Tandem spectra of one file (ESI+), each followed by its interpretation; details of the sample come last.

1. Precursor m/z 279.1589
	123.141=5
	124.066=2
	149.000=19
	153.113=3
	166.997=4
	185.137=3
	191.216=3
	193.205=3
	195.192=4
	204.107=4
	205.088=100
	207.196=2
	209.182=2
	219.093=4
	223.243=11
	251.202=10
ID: Ion formula probably C16H23O4+. Some main peaks are unassigned, so the spectrum may be mixed. RT = 18.5 min

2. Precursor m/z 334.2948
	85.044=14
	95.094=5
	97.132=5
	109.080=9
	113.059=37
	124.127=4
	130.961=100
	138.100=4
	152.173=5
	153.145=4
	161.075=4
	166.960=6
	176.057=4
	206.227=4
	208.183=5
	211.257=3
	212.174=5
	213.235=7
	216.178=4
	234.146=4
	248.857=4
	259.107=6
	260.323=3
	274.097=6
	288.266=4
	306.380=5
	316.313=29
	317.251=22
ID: Ion formula probably C18H40NO4+. Some main peaks are unassigned, so the spectrum may be mixed. RT = 18.5 min

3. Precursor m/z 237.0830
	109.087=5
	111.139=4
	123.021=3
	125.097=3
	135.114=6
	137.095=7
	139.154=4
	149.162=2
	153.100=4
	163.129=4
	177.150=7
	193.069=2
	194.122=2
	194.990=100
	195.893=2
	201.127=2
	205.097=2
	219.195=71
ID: Likely calcium adduct ion: CaC8H21O3S+. A better scan would help confirm this. Confidence 0.91. RT = 18.6 min

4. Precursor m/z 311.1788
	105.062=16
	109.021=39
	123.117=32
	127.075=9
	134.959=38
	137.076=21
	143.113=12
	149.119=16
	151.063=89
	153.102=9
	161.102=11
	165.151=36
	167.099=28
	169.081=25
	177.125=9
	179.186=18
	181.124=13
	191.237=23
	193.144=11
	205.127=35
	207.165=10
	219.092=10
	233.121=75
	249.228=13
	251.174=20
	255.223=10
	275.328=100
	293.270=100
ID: Fragments with one fitting formula: 153.102 C8H13N2O+, 127.075 C7H11O2+, 123.117 C9H15+. RT = 18.7 min

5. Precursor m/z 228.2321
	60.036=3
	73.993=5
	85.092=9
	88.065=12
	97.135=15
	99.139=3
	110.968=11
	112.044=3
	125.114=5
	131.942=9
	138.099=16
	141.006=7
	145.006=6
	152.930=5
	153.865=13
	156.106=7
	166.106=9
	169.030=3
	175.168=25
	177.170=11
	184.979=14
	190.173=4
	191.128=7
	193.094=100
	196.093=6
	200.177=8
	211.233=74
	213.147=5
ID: Ion formula probably C14H30NO+. Some main peaks are unassigned, so the spectrum may be mixed. RT = 18.9 min

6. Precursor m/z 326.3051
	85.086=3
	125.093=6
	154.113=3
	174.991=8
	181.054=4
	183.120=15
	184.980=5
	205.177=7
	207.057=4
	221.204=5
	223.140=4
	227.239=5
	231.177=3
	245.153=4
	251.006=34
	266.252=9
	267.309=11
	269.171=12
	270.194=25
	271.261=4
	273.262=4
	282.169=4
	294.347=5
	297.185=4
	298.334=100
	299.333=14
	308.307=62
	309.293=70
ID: Composition C20H40NO2+; not identified further. Some main peaks are unassigned, so the spectrum may be mixed. RT = 19.0 min

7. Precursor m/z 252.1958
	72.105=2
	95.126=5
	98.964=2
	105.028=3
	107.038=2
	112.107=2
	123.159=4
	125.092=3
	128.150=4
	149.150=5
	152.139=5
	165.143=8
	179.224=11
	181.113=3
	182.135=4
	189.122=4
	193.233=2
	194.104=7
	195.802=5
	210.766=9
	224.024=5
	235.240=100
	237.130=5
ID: Ion formula probably C15H26NO2+. Some main peaks are unassigned, so the spectrum may be mixed. RT = 19.0 min

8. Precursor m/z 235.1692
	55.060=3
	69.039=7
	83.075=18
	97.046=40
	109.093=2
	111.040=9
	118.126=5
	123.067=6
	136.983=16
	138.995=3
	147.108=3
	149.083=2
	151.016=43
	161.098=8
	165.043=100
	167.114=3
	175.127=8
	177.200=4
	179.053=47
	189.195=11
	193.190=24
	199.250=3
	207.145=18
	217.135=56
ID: Composition C15H23O2+; not identified further. A better scan would help confirm this. Some main peaks are unassigned, so the spectrum may be mixed. RT = 19.1 min

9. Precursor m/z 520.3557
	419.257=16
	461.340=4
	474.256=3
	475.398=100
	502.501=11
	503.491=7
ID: Ion formula probably C30H51NO4P+. A better scan would help confirm this. Some main peaks are unassigned, so the spectrum may be mixed. RT = 19.1 min

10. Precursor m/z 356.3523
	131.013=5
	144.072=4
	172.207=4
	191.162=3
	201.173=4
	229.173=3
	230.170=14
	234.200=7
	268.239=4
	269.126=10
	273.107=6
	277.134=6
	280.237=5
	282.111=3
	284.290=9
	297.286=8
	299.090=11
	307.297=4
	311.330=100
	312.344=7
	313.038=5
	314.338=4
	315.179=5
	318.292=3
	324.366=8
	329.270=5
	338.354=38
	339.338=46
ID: Composition C22H46NO2+; not identified further. Some main peaks are unassigned, so the spectrum may be mixed. RT = 19.1 min

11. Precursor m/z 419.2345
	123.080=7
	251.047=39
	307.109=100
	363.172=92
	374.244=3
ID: Tentatively CC(C)(C)c1ccc(OP(=O)(O)Oc2ccccc2C(C)(C)C)c(C(C)(C)C)c1 or a related isomer (C24H35O4P, [M+H]+). Class: Organic phosphoric acids and derivatives. Confidence 0.50. RT = 19.3 min.
Peak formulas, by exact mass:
363.172 C20H28O4P+
307.109 C16H20O4P+
251.047 C12H12O4P+
123.080 C8H11O+
Candidates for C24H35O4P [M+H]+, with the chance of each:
CC(C)(C)c1ccc(OP(=O)(O)Oc2ccccc2C(C)(C)C)c(C(C)(C)C)c1: 11%
CC(C)(C)c1ccc(OP(=O)(O)Oc2ccc(C(C)(C)C)cc2C(C)(C)C)cc1 (in silico): 5%
not listed: 84%

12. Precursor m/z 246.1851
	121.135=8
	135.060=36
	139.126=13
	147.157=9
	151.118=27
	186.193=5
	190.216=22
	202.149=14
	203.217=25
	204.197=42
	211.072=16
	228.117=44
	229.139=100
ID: Ion formula probably C16H24NO+. Some main peaks are unassigned, so the spectrum may be mixed. RT = 19.4 min

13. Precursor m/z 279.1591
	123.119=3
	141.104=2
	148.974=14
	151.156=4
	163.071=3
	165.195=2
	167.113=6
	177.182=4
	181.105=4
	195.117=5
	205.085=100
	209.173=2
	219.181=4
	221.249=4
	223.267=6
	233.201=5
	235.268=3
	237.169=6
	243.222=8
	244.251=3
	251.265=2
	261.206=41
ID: Likely formula C16H22O4 ([M+H]+, ion C16H23O4+). Class: Benzene and substituted derivatives. A better scan would help confirm this. Confidence 0.93. RT = 19.6 min.
Peak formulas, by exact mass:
205.085 C12H13O3+
195.117 C15H15+
Candidates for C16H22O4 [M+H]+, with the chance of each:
Dibutyl phthalate, CCCCOC(=O)c1ccccc1C(=O)OCCCC: 30%
Diisobutyl phthalate, CC(C)COC(=O)c1ccccc1C(=O)OCC(C)C: 5%
not listed: 65%

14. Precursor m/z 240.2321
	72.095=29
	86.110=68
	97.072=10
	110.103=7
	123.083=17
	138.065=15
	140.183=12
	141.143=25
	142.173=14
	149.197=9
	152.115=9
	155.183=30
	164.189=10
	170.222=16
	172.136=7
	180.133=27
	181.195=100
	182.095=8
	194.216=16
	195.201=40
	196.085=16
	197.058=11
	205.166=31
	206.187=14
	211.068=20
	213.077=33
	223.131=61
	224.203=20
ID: Ion formula probably C15H30NO+. Some main peaks are unassigned, so the spectrum may be mixed. RT = 19.7 min

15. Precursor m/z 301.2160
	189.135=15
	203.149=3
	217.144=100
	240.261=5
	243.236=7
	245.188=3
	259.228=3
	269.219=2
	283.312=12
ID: Composition C20H29O2+; not identified further. A better scan would help confirm this. Some main peaks are unassigned, so the spectrum may be mixed. RT = 19.8 min

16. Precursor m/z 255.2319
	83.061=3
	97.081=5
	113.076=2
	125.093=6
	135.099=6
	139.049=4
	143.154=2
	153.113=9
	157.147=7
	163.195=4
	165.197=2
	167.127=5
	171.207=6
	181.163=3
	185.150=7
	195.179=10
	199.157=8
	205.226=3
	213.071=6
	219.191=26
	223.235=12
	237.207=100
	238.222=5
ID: Composition C16H31O2+; not identified further. A better scan would help confirm this. Some main peaks are unassigned, so the spectrum may be mixed. RT = 19.9 min

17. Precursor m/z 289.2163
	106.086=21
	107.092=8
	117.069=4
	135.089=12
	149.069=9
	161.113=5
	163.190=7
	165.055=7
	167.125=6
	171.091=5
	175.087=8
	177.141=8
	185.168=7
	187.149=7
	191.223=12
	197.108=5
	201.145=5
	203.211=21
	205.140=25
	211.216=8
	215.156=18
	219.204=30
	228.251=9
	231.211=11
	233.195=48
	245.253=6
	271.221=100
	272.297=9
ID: Composition C19H29O2+; not identified further. A better scan would help confirm this. Some main peaks are unassigned, so the spectrum may be mixed. RT = 19.9 min

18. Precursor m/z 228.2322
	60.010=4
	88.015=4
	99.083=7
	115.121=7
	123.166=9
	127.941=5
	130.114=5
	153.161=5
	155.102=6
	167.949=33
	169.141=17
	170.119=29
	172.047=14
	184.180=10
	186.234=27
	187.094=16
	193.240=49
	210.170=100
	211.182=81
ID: Ion formula probably C14H30NO+. A better scan would help confirm this. RT = 20.0 min

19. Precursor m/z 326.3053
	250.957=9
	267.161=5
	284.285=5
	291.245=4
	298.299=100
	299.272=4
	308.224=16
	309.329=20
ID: Composition C20H40NO2+; not identified further. Some main peaks are unassigned, so the spectrum may be mixed. RT = 20.1 min

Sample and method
Organism or sample type: Homo sapiens
Mass spectrometer: LTQ Orbitrap Velos
Preparation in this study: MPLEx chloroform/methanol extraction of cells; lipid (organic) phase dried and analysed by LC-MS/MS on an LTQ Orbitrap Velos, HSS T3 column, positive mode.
Sample metadata: method: lipidomics LC-MS/MS, positive mode, HSS T3, LTQ Orbitrap Velos; material: primary lung fibroblasts; time: 0 h; treatment: mock infection (no virus)
Title: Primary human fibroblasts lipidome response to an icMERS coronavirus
